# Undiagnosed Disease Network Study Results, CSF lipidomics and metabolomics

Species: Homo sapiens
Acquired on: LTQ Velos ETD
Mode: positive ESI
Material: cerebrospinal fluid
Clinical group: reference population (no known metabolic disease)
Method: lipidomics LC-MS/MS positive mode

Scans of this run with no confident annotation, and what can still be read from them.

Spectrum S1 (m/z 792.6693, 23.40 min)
strong (>30%): 264.2679 [C18H34N+] 612.6179 630.6432
medium (5-30%): 614.6279 [C42H80NO+ (loss of C6H10O6)]
weak (<5%): 600.6027 613.2431
Interpretation: C48H90NO7+; most likely C48H91NO8 as [M+H-H2O]+. No structure assigned.

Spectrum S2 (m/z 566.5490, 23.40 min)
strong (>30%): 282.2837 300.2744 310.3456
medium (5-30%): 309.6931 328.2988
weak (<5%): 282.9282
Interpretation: Ion formula probably C36H72NO3+. A better scan would help confirm this. Some main peaks are unassigned, so the spectrum may be mixed.

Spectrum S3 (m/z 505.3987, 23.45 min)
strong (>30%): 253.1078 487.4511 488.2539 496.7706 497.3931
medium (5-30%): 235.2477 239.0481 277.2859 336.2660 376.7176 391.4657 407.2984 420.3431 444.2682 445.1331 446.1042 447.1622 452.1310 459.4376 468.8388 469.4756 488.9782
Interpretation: Ion formula probably C30H53N2O4+. A better scan would help confirm this.

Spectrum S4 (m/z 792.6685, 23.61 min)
strong (>30%): 262.2612 612.5963 [C38H78NO4+ (loss of C10H12O3)] 630.5923 [C45H76N+ (loss of C3H14O7)]
medium (5-30%): 614.6143 [C38H80NO4+ (loss of C10H10O3)]
weak (<5%): 264.2491 368.3786 600.6249
Interpretation: Tentatively the lipid HexCer 42:2;O2 (C48H91NO8, [M+H-H2O]+). A better scan would help confirm this.

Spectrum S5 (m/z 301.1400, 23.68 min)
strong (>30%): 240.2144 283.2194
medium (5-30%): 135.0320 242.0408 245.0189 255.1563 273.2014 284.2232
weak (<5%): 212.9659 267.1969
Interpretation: Ion formula probably C16H22NaO4+. A better scan would help confirm this.

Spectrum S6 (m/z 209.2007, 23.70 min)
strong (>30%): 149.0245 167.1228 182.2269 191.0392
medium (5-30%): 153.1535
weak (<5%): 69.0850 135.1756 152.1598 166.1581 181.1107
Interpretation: Composition C13H25N2+; not identified further. A better scan would help confirm this. Some main peaks are unassigned, so the spectrum may be mixed.

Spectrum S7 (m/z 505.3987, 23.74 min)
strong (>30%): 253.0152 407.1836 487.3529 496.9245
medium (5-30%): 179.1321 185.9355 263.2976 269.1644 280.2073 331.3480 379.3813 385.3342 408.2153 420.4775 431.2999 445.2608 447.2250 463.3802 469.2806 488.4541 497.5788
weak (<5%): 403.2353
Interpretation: Ion formula probably C30H53N2O4+. A better scan would help confirm this.

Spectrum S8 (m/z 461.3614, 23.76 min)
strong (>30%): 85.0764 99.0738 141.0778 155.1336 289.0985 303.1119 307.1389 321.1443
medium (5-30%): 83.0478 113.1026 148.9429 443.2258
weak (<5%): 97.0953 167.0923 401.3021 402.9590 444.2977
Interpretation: Composition C29H49O4+; not identified further. A better scan would help confirm this. Some main peaks are unassigned, so the spectrum may be mixed.
